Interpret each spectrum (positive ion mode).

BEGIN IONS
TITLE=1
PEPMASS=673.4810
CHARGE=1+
575.503 100 C37H67O4+ (H3PO4 lost)
131.070 55 C6H11O3+
576.507 53
95.086 51 C7H11+
81.070 49 C6H9+
109.101 29 C8H13+
512.431 21
134.982 20
83.086 18 C6H11+
93.070 18 C7H9+
545.456 18 C35H61O4+ (C2H9O4P lost)
117.092 17
123.117 15 C9H15+
85.101 14 C6H13+
577.513 14
89.061 13
133.086 13
309.242 11 C19H33O3+
121.101 11 C9H13+
138.092 10
263.236 10 C18H31O+
155.010 10 C3H8O5P+
135.117 10 C10H15+
447.349 9 C28H47O4+
313.278 9
103.076 9
156.104 9
277.220 8
637.607 8
79.055 8 C6H7+
133.103 8
107.087 8
97.102 7 C7H13+
636.603 7
221.142 7
494.430 7
END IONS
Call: Tentatively the lipid PA 34:2 (C37H69O8P, [M+H]+). Estimated probability 0.66. RT = 5.8 min

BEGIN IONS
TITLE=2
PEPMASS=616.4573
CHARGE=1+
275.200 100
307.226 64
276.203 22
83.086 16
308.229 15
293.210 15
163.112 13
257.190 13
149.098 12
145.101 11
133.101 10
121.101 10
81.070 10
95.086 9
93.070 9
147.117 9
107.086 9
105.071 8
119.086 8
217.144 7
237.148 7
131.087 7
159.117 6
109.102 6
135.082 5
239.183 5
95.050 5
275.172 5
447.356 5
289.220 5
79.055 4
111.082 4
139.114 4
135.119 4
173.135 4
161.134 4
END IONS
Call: Small ions: 163.112 C11H15O+, 159.117 C12H15+, 147.117 C11H15+, 145.101 C11H13+, 133.101 C10H13+, 121.101 C9H13+, 119.086 C9H11+, 107.086 C8H11+, 95.086 C7H11+, 95.050 C6H7O+, 93.070 C7H9+, 83.086 C6H11+, 81.070 C6H9+. RT = 5.9 min

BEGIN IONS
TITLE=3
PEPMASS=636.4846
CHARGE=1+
277.216 100 C18H29O2+
309.242 46 C19H33O3+
295.226 28 C18H31O3+
165.128 21 C11H17O+
113.096 18 C7H13O+
95.086 14 C7H11+
275.200 14 C18H27O2+
335.197 13
121.101 13 C9H13+
81.070 13 C6H9+
85.101 11 C6H13+
93.070 11 C7H9+
278.219 11
307.227 9 C19H31O3+
107.086 9 C8H11+
147.117 9 C11H15+
259.206 8 C18H27O+
289.191 8
317.186 8
119.086 8 C9H11+
310.245 7
109.101 7 C8H13+
137.096 7 C9H13O+
79.054 7 C6H7+
149.097 7 C10H13O+
149.133 7 C11H17+
133.101 7 C10H13+
105.070 6 C8H9+
447.344 6
135.118 6
91.054 6 C7H7+
161.133 6 C12H17+
163.112 6 C11H15O+
139.112 5 C9H15O+
151.112 5 C10H15O+
95.049 5 C6H7O+
END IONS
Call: Best ion formula, uncertain: C37H66NO7+. Estimated probability 0.61. RT = 5.9 min

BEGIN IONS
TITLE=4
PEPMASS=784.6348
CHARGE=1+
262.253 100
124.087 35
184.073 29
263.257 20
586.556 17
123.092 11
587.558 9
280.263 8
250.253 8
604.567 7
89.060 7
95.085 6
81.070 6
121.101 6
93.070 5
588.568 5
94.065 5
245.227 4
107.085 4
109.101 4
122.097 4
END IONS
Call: Small ions: 123.092 C7H11N2+, 121.101 C9H13+, 95.085 C7H11+, 93.070 C7H9+, 89.060 C4H9O2+, 81.070 C6H9+. RT = 5.9 min

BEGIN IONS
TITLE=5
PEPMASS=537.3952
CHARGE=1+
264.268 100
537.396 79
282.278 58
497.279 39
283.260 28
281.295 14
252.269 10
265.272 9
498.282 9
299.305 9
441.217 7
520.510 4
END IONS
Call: Best ion formula, uncertain: C35H53O4+. A better scan would help confirm this. Much of the strong signal is not assigned to this ion. RT = 5.8 min

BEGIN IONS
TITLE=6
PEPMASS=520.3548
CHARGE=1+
363.172 100 C20H28O4P+ (C10H23N lost)
307.109 68 C16H20O4P+
251.047 54 C12H12O4P+
419.235 33 C24H36O4P+ (C6H15N lost)
364.176 30
264.268 27 C18H34N+
308.112 15
475.297 13 C28H44O4P+ (C2H7N lost)
420.238 13
252.050 10
481.249 8
184.073 7 C5H15NO4P+
95.086 7 C7H11+
81.070 7 C6H9+
476.310 6
265.272 6
365.185 5
440.302 4
363.129 4
283.267 4
END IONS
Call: Best ion formula, uncertain: C30H51NO4P+. Estimated probability 0.63. RT = 5.8 min

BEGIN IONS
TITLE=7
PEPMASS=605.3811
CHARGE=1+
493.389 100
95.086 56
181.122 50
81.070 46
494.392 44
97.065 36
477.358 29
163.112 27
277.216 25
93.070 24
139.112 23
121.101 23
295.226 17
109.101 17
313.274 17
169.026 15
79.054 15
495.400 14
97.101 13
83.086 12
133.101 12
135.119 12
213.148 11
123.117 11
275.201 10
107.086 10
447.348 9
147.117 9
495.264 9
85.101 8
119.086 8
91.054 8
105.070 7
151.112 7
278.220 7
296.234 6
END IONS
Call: Small ions: 163.112 C11H15O+, 147.117 C11H15+, 133.101 C10H13+, 123.117 C9H15+, 121.101 C9H13+, 119.086 C9H11+, 109.101 C8H13+, 107.086 C8H11+, 105.070 C8H9+, 97.101 C7H13+, 95.086 C7H11+, 93.070 C7H9+, 91.054 C7H7+, 85.101 C6H13+, 83.086 C6H11+, 81.070 C6H9+, 79.054 C6H7+. RT = 5.8 min

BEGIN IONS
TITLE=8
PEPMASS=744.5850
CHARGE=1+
89.060 100 C4H9O2+
195.003 86
133.086 71 C6H13O3+
83.061 42
81.070 30 C6H9+
573.491 29
177.112 25 C8H17O4+
184.074 24 C9H12O4+•
95.087 21
117.092 20
85.102 19 C6H13+
97.102 15
109.102 14
107.086 12 C8H11+
87.045 8 C4H7O2+
83.086 8 C6H11+
574.500 8
121.102 7
135.118 7
151.077 7
93.071 6 C7H9+
447.354 6
147.118 6
337.278 6
583.990 6
111.118 6 C8H15+
308.297 5
741.695 5
131.072 5
187.150 4
658.130 4
313.280 4
175.151 4
END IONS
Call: Best ion formula, uncertain: C38H82NO12+. Estimated probability 0.69. RT = 5.9 min.
Chance of each structure for C38H78O12 [M+NH4]+: CCCCCCCCCCCCCCCCOCCOCCOCCOCCOCCOCCOCCOCCOCCOCCOCCO (0.15) | other (0.85)

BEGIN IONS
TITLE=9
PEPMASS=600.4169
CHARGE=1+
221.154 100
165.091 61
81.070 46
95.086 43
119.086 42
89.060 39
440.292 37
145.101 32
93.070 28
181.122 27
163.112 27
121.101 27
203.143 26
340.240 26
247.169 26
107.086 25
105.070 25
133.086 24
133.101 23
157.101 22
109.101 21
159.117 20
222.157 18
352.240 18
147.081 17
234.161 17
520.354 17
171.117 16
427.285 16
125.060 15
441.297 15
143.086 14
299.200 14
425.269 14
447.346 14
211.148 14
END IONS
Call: Best ion formula, uncertain: C40H55O4+. What was isolated is the M+1 isotope of that ion. Estimated probability 0.75. RT = 5.9 min

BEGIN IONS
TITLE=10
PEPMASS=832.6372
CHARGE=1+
89.060 100 C4H9O2+
171.149 67
133.086 59 C6H13O3+
85.101 17 C6H13+
87.044 16 C4H7O2+
177.112 15 C8H17O4+
117.092 12
97.102 9
END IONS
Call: Ion C42H90NO14+, likely [M+NH4]+ of C42H86O14; structure open. Class: Organooxygen compounds. A better scan would help confirm this. Estimated probability 0.89. RT = 5.9 min.
Chance of each structure for C42H86O14 [M+NH4]+: CCCCCCCCCCCCCCCCOCCOCCOCCOCCOCCOCCOCCOCCOCCOCCOCCOCCOCCO (0.30) | other (0.70)

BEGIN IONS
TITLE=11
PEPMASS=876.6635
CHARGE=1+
89.060 100 C4H9O2+
133.086 58 C6H13O3+
177.112 20 C8H17O4+
117.092 13
87.045 12 C4H7O2+
85.102 12 C6H13+
214.256 9
END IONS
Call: Tentatively CCCCCCCCCCCCCCCCOCCOCCOCCOCCOCCOCCOCCOCCOCCOCCOCCOCCOCCOCCO or a related isomer (C44H90O15, [M+NH4]+). Class: Organooxygen compounds. Estimated probability 0.52. RT = 5.9 min.
Chance of each structure for C44H90O15 [M+NH4]+: CCCCCCCCCCCCCCCCOCCOCCOCCOCCOCCOCCOCCOCCOCCOCCOCCOCCOCCOCCO (0.43) | other (0.57)

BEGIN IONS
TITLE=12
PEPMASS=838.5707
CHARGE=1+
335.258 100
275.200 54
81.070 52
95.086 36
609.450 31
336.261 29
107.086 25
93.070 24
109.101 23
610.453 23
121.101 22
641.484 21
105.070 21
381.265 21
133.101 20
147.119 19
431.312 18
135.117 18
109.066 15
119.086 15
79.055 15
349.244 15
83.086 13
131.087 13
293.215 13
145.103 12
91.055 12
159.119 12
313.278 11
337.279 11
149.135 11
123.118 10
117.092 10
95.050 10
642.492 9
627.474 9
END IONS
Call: Small ions: 135.117 C10H15+, 133.101 C10H13+, 121.101 C9H13+, 119.086 C9H11+, 109.101 C8H13+, 107.086 C8H11+, 105.070 C8H9+, 95.086 C7H11+, 95.050 C6H7O+, 93.070 C7H9+, 91.055 C7H7+, 83.086 C6H11+, 81.070 C6H9+, 79.055 C6H7+. RT = 5.8 min

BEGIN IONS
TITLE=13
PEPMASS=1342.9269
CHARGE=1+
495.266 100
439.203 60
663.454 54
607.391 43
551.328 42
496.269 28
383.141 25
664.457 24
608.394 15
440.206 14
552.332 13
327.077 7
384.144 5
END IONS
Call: Best ion formula, uncertain: C84H130NO8P2+. Another ion of the same compound would help confirm this. RT = 5.9 min

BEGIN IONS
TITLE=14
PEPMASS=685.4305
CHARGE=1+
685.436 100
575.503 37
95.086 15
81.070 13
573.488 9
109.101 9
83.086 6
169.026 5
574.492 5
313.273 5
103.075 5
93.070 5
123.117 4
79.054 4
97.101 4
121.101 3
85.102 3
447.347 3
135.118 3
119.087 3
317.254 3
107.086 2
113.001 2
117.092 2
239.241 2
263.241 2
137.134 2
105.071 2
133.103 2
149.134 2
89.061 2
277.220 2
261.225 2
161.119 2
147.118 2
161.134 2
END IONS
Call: Small ions: 123.117 C9H15+, 121.101 C9H13+, 109.101 C8H13+, 107.086 C8H11+, 105.071 C8H9+, 97.101 C7H13+, 95.086 C7H11+, 93.070 C7H9+, 89.061 C4H9O2+, 85.102 C6H13+, 83.086 C6H11+, 81.070 C6H9+, 79.054 C6H7+. RT = 5.9 min

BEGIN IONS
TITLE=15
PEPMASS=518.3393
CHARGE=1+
363.172 100 C20H28O4P+ (C10H21N lost)
307.109 61 C16H20O4P+
251.047 46 C12H12O4P+
419.235 43 C24H36O4P+ (C6H13N lost)
364.176 25
475.297 14 C28H44O4P+ (C2H5N lost)
420.238 14
308.112 13
252.050 6
95.086 5 C7H11+
476.303 5
81.070 5 C6H9+
363.129 4
END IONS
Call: Best ion formula, uncertain: C30H49NO4P+. Estimated probability 0.70. RT = 5.8 min

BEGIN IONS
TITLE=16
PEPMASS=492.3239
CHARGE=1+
363.172 100 C20H28O4P+ (C8H19N lost)
307.109 67 C16H20O4P+ (C12H27N lost)
251.047 59 C12H12O4P+
419.235 38 C24H36O4P+ (C4H11N lost)
364.175 26
308.112 13
475.297 13 C28H44O4P+ (NH3 lost)
420.238 12
283.263 10
252.050 9
476.301 6
END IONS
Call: Tentatively bis(2,4-ditert-butylphenyl) hydrogen phosphate, CC(C)(C)c1ccc(OP(=O)(O)Oc2ccc(C(C)(C)C)cc2C(C)(C)C)c(C(C)(C)C)c1 (C28H43O4P, [M+NH4]+). Class: Organic phosphoric acids and derivatives. Estimated probability 0.64. RT = 5.8 min.
Chance of each structure for C28H43O4P [M+NH4]+: bis(2,4-ditert-butylphenyl) hydrogen phosphate, CC(C)(C)c1ccc(OP(=O)(O)Oc2ccc(C(C)(C)C)cc2C(C)(C)C)c(C(C)(C)C)c1 (0.64) | bis(2,6-ditert-butylphenyl) hydrogen phosphate, CC(C)(C)c1cccc(C(C)(C)C)c1OP(=O)(O)Oc1c(C(C)(C)C)cccc1C(C)(C)C (0.04) | bis(3,5-ditert-butylphenyl) hydrogen phosphate, CC(C)(C)c1cc(OP(=O)(O)Oc2cc(C(C)(C)C)cc(C(C)(C)C)c2)cc(C(C)(C)C)c1 (0.03) | other (0.29)

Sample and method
Species: Zea mays with Bacillus subtilis
Instrument: Q-Exactive
Preparation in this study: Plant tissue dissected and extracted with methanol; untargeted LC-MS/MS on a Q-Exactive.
Treatment: Bacillus subtilis inoculation
Extract: methanol
Material: corn plant tissue
Project: Corn-Bacillus Interaction V
Repository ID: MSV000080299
